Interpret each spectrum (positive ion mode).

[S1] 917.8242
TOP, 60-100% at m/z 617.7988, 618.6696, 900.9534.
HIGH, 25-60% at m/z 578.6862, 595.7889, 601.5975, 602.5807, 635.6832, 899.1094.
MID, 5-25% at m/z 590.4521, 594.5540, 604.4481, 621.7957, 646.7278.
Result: Composition C57H109N2O6+; not identified further. Another ion of the same compound would help confirm this. Elutes at 28.2 min.

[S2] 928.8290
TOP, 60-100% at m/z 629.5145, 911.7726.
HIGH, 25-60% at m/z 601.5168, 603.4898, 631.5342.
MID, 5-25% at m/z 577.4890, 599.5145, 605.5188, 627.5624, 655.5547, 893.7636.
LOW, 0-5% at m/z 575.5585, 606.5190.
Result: Composition C59H110NO6+; not identified further. This scan alone may not settle the call. Elutes at 28.2 min.

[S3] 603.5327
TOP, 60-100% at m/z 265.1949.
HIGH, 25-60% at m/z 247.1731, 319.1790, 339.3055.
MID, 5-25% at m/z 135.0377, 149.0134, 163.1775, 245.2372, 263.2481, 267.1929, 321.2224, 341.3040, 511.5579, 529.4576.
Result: Composition C39H71O4+; not identified further. This scan alone may not settle the call. Elutes at 28.3 min.

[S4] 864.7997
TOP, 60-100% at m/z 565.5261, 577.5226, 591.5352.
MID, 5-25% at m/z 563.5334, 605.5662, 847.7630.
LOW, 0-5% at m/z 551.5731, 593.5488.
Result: Composition C54H106NO6+; not identified further. Elutes at 28.3 min.

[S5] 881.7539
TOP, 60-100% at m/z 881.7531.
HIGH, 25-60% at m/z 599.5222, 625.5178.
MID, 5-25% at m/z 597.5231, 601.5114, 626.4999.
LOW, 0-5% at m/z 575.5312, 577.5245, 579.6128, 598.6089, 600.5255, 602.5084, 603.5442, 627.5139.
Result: Likely formula C55H102O6 ([M+Na]+, ion C55H102NaO6+). Likely class: Glycerolipids. This scan alone may not settle the call. (p = 0.91). Elutes at 28.3 min.
Annotated peaks: 599.5222: C36H71O6+; 625.5178: C39H70NaO4+; 881.7531: precursor

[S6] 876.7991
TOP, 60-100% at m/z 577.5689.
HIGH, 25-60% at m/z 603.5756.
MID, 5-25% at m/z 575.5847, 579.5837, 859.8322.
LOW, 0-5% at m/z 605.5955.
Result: Composition C55H106NO6+; not identified further. This scan alone may not settle the call. Elutes at 28.3 min.

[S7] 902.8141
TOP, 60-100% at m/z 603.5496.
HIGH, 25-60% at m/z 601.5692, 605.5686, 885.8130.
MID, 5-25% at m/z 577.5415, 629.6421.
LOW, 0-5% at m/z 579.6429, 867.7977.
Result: Ion formula probably C57H108NO6+. Elutes at 28.3 min.

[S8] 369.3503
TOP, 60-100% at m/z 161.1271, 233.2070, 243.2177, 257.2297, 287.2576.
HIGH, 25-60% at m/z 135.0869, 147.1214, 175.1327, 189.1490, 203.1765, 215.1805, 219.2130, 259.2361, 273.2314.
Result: Ion formula probably C27H45+. This scan alone may not settle the call. Some main peaks are unassigned, so the spectrum may be mixed. Elutes at 28.3 min.

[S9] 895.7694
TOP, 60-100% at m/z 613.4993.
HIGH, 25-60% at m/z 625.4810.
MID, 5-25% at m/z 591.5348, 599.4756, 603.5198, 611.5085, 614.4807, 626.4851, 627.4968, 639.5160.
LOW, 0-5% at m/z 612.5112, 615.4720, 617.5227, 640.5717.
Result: Composition C56H104NaO6+; not identified further. This scan alone may not settle the call. Elutes at 28.3 min.

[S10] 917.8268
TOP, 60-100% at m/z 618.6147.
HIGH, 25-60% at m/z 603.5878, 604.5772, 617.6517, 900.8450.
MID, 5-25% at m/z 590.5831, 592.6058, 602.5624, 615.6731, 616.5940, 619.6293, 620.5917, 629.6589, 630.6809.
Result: Ion formula probably C57H109N2O6+. Another ion of the same compound would help confirm this. Elutes at 28.4 min.

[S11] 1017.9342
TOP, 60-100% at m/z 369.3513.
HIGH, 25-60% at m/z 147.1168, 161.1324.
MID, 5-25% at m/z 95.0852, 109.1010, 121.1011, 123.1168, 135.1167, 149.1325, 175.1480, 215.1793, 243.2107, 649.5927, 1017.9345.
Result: Small ions: 161.1324 C12H17+, 149.1325 C11H17+, 147.1168 C11H15+, 135.1167 C10H15+, 123.1168 C9H15+, 121.1011 C9H13+, 109.1010 C8H13+, 95.0852 C7H11+. Elutes at 28.4 min.

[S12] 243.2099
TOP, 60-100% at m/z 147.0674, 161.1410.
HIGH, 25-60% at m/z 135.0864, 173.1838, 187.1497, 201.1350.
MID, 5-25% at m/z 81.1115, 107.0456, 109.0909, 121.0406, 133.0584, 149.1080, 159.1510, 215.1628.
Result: Composition C18H27+; not identified further. This scan alone may not settle the call. Some main peaks are unassigned, so the spectrum may be mixed. Elutes at 28.4 min.

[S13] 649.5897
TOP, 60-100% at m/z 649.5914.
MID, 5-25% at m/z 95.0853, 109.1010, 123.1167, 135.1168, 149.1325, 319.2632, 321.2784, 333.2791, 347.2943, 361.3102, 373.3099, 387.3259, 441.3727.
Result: Ion formula probably C45H77O2+. (p = 0.77). Elutes at 28.4 min.
Annotated peaks: 95.0853: C7H11+; 109.1010: C8H13+; 123.1167: C9H15+; 135.1168: C10H15+; 149.1325: C11H17+; 319.2632: C21H35O2+; 321.2784: C21H37O2+; 333.2791: C22H37O2+; 347.2943: C23H39O2+; 361.3102: C24H41O2+; 373.3099: C25H41O2+; 387.3259: C26H43O2+; 441.3727: C30H49O2+; 649.5914: precursor

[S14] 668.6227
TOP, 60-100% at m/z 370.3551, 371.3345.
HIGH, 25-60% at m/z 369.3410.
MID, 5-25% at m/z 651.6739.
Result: Ion formula probably C45H80NO2+. What was isolated is the M+2 isotope of that ion. Elutes at 28.5 min.

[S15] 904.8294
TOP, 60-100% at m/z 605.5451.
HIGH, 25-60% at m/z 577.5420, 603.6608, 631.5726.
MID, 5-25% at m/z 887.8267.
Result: Composition C57H110NO6+; not identified further. Elutes at 28.5 min.

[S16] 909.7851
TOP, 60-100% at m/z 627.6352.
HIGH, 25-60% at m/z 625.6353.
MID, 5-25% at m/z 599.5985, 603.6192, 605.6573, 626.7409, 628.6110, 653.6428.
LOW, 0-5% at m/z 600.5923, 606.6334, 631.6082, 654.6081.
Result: Composition C57H106NaO6+; not identified further. This scan alone may not settle the call. Elutes at 28.6 min.

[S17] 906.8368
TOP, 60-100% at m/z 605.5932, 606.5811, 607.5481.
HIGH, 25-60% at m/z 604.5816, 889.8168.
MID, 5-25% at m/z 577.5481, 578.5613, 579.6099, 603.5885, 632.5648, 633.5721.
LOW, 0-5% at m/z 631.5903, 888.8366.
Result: Composition C57H110NO6+; not identified further. What was isolated is the M+2 isotope of that ion. Elutes at 28.6 min.

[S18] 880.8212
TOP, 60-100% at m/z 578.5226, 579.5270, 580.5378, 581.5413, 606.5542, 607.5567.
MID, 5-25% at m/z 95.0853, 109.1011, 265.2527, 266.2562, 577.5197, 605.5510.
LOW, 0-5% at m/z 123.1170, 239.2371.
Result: Composition C55H108NO6+; not identified further. What was isolated is the M+2 isotope of that ion. Elutes at 28.6 min.

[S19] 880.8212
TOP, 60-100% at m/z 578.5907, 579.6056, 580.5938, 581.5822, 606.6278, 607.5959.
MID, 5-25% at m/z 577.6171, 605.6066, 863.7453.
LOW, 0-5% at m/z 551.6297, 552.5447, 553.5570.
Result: Ion formula probably C55H108NO6+. What was isolated is the M+2 isotope of that ion. Elutes at 28.6 min.

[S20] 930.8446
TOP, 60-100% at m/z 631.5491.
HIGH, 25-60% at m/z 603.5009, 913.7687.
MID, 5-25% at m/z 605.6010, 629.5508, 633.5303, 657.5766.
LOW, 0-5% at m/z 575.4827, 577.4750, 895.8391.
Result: Composition C59H112NO6+; not identified further. This scan alone may not settle the call. Elutes at 28.6 min.

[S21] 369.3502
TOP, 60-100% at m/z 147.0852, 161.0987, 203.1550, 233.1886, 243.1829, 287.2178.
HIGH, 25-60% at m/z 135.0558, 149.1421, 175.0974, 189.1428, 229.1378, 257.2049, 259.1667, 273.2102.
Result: Ion formula probably C27H45+. This scan alone may not settle the call. Some main peaks are unassigned, so the spectrum may be mixed. Elutes at 28.7 min.

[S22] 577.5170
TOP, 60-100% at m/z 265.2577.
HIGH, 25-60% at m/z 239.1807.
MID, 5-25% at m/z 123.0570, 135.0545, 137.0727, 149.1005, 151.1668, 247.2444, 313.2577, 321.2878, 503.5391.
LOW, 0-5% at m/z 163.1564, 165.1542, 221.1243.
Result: Ion formula probably C37H69O4+. This scan alone may not settle the call. Elutes at 28.7 min.

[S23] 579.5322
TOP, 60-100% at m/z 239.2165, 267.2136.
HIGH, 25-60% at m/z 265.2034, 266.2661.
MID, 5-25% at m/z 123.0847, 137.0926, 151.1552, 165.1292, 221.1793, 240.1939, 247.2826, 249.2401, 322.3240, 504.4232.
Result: Composition C37H71O4+; not identified further. This scan alone may not settle the call. Elutes at 28.7 min.

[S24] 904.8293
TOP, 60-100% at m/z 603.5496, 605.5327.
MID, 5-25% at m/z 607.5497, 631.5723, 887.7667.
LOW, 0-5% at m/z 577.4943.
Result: Ion formula probably C57H110NO6+. This scan alone may not settle the call. Elutes at 28.7 min.

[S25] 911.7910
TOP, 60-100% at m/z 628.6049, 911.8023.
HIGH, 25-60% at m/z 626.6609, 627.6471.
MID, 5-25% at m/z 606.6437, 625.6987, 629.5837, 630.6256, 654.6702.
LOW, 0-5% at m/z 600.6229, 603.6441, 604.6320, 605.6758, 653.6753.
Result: Ion formula probably C57H106NaO6+. What was isolated is the M+2 isotope of that ion. Elutes at 28.7 min.

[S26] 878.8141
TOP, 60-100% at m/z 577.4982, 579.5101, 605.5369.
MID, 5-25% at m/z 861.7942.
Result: Composition C55H108NO6+; not identified further. Some main peaks are unassigned, so the spectrum may be mixed. Elutes at 28.7 min.

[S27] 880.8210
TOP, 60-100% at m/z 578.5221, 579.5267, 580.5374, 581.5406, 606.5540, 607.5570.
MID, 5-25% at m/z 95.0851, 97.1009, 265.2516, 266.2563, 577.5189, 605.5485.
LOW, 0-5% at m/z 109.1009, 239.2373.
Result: Composition C55H108NO6+; not identified further. What was isolated is the M+2 isotope of that ion. Elutes at 28.7 min.

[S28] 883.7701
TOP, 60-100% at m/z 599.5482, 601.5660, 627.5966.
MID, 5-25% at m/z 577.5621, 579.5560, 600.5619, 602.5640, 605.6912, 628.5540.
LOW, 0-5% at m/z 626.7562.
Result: Composition C55H104NaO6+; not identified further. This scan alone may not settle the call. Elutes at 28.8 min.

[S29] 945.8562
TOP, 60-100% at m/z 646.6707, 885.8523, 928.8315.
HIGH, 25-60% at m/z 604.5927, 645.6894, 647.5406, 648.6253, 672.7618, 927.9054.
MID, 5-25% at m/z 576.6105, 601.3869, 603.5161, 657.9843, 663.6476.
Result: Composition C59H113N2O6+; not identified further. Another ion of the same compound would help confirm this. Elutes at 28.8 min.

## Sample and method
MS platform: LTQ Velos ETD
Study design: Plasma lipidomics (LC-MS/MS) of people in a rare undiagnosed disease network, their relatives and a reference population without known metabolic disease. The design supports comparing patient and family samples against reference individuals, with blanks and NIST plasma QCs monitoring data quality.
Run type: pooled QC
Method: LC-MS/MS lipidomics positive mode
Study: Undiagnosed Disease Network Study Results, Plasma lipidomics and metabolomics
